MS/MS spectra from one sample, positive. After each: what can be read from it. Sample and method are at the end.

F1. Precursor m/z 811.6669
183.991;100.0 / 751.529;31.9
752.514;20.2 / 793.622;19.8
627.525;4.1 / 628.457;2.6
Tentatively the lipid SM 42:3;O2 (C47H91N2O6P, [M+H]+). A better scan would help confirm this. Observed at 22.6 min.
Peak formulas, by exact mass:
  183.991 C7H5O4P+•

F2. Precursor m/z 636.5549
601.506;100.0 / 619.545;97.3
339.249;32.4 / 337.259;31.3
Best ion formula, uncertain: C39H74NO5+. Observed at 22.6 min.

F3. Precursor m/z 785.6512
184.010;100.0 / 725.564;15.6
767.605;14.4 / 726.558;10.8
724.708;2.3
Composition C45H90N2O6P+; not identified further. A better scan would help confirm this. Observed at 22.7 min.

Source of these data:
Source: Homo sapiens
Acquired on: LTQ Velos ETD
Clinical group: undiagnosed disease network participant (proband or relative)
Material: blood plasma
Method: LC-MS/MS lipidomics positive mode
Study: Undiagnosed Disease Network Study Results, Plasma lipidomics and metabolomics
